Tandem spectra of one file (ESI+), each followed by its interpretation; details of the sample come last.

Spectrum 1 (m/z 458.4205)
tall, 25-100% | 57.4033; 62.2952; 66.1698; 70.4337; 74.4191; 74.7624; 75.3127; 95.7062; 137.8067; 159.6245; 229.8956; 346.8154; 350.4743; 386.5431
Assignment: Ion formula probably C27H56NO4+. A better scan would help confirm this. Much of the strong signal is not assigned to this ion. It comes off at 1128 s. Energy setting: 21.

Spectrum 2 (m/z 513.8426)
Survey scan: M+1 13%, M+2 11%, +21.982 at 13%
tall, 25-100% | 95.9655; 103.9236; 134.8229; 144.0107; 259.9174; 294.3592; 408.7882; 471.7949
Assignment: Likely inorganic or metal-containing ion. It comes off at 1125 s. Energy setting: 21.

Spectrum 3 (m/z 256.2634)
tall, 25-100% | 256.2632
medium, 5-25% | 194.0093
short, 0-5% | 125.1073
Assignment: Ion formula C16H34NO+; adduct and structure open. Possibly formed in the source. The spectrum may be mixed. It comes off at 1121 s. Energy setting: 21.

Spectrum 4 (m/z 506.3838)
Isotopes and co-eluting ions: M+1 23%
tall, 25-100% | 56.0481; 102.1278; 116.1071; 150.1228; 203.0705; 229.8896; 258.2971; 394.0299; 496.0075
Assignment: Ion formula probably C30H52NO5+. Much of the strong signal is not assigned to this ion. It comes off at 1126 s. Energy setting: 21.

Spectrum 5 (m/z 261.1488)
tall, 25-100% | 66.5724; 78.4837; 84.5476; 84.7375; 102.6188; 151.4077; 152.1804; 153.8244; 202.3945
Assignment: Ion formula probably C16H21O3+. This ion alone may not settle the call. Much of the strong signal is not assigned to this ion. It comes off at 1115 s. Energy setting: 21.

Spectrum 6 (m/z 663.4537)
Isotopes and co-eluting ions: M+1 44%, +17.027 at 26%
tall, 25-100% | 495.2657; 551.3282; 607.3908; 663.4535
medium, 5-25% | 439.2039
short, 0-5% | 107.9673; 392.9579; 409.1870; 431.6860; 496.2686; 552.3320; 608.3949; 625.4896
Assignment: Likely Tris(2,4-di-tert-butylphenyl)phosphate, CC(C)(C)c1ccc(OP(=O)(Oc2ccc(C(C)(C)C)cc2C(C)(C)C)Oc2ccc(C(C)(C)C)cc2C(C)(C)C)c(C(C)(C)C)c1 (C42H63O4P, [M+H]+). Class: Organic phosphoric acids and derivatives. It comes off at 1129 s. Energy setting: 21.
Peak formulas, by exact mass: 663.4535 C42H64O4P+ precursor; 607.3908 C38H56O4P+ (loss of C4H8); 551.3282 C34H48O4P+ (loss of C8H16); 495.2657 C30H40O4P+ (loss of C12H24); 439.2039 C26H32O4P+
Structure candidates for C42H63O4P [M+H]+, most likely first: 0.81 Tris(2,4-di-tert-butylphenyl)phosphate, CC(C)(C)c1ccc(OP(=O)(Oc2ccc(C(C)(C)C)cc2C(C)(C)C)Oc2ccc(C(C)(C)C)cc2C(C)(C)C)c(C(C)(C)C)c1; 0.19 none of these

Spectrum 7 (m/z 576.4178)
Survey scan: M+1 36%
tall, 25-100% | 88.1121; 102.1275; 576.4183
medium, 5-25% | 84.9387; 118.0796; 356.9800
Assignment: Ranked ion formulas (unconfirmed): C34H59NO4P+ (63% of fragment height). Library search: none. It comes off at 1119 s. Energy setting: 21.

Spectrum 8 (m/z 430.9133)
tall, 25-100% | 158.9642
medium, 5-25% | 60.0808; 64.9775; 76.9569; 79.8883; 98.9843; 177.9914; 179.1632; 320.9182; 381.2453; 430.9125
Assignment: Likely inorganic or metal-containing ion. The spectrum may be mixed. It comes off at 1114 s. Energy setting: 21.

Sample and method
Sample origin: Homo sapiens; human cytomegalovirus
Acquired on: Thermo Orbitrap Exploris 240
Study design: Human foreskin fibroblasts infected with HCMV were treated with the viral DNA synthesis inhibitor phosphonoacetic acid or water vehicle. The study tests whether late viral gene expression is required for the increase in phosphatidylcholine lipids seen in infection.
This injection: material: cultured primary fibroblast cells; treatment: HCMV infection with phosphonoacetic acid; strain: primary human foreskin fibroblasts (HFF); time: 72 hours post infection; dose: 100 ug/mL; method: positive mode, reversed phase C18
Title: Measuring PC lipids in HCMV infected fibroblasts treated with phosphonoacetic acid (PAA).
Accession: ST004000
